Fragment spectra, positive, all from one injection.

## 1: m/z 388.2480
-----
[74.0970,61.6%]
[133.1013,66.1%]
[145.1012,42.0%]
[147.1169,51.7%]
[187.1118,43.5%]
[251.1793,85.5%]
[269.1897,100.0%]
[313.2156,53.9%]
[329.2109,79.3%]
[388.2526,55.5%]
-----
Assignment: Precursor loses C2H5NO2 to 313.2156. Ranked ion formulas (unconfirmed): C23H34NO4+ 0.79. Assuming C23H34NO4+: assigned ions: 329.2109 C21H29O3+, 313.2156 C21H29O2+, 269.1897 C19H25O+, 251.1793 C19H23+, 187.1118 C13H15O+, 74.0970 C4H12N+. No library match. tR 4.4 min.

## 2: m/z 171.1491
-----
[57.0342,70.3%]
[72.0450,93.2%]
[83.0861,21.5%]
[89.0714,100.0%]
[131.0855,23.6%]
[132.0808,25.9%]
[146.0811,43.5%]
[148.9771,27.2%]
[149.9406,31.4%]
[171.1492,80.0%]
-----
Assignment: C9H19N2O+; most likely C9H18N2O as [M+H]+. No structure assigned. tR 4.4 min.
Assigned peaks: 57.0342 C3H5O+; 72.0450 C3H6NO+ (loss of C6H13N); 83.0861 C6H11+ (loss of C3H8N2O); 89.0714 C3H9N2O+ (loss of C6H10); 171.1492 C9H19N2O+ precursor

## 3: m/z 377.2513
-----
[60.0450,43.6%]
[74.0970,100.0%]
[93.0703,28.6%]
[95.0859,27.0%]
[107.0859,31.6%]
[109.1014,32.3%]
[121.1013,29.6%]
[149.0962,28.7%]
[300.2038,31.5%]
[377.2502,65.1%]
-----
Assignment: Ion formula C22H34NO4+; adduct and structure open. The selected precursor is its M+1 isotope peak. tR 4.5 min.

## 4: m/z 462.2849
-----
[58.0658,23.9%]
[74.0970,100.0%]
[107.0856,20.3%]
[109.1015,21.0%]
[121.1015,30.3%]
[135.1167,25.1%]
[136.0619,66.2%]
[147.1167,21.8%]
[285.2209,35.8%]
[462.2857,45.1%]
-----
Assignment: Best ion formula, uncertain: C26H40NO6+. tR 4.5 min.
Assigned peaks: 107.0856 C8H11+; 109.1015 C8H13+; 285.2209 C20H29O+; 462.2857 C26H40NO6+ precursor

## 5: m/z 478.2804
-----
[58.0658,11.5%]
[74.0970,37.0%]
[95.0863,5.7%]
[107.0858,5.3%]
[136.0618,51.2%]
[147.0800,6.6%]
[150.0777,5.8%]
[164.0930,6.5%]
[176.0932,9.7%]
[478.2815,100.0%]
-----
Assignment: Best ion formula, uncertain: C26H40NO7+. A better scan would help confirm this. tR 4.5 min.

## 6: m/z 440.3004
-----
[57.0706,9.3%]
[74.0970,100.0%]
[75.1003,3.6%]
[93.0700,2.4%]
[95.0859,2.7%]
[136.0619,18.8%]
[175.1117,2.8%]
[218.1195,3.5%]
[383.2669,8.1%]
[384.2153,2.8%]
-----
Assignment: Best ion formula, uncertain: C24H42NO6+. tR 4.4 min.
Assigned peaks: 57.0706 C4H9+

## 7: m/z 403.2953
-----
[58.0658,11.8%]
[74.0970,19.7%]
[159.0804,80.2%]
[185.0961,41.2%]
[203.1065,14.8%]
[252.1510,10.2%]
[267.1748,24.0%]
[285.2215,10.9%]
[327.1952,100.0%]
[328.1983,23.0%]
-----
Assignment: Ion formula C24H39N2O3+; adduct and structure open. This ion alone may not settle the call. tR 4.4 min.
Assigned peaks: 58.0658 C3H8N+; 74.0970 C4H12N+; 159.0804 C11H11O+; 185.0961 C13H13O+; 203.1065 C13H15O2+; 285.2215 C20H29O+

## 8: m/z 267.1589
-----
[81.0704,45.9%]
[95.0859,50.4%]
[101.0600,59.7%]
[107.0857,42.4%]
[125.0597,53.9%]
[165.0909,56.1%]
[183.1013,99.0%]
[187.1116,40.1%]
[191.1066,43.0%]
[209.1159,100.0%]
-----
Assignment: Ion formula C15H23O4+; adduct and structure open. tR 4.4 min.
Assigned peaks: 81.0704 C6H9+; 95.0859 C7H11+; 101.0600 C5H9O2+; 107.0857 C8H11+; 125.0597 C7H9O2+; 165.0909 C10H13O2+; 183.1013 C10H15O3+ (loss of C5H8O); 187.1116 C13H15O+ (loss of C2H8O3); 191.1066 C12H15O2+ (loss of C3H8O2)

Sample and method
Source given for the study: environmental samples
Acquired on: Q Exactive HF
Preparation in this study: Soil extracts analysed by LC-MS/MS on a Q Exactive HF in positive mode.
Material: forest soil
Setting: forest
Method: positive mode LC-MS/MS, Q Exactive HF
Dataset: Tuebingen Forest Soil Meta-Metabolome
MassIVE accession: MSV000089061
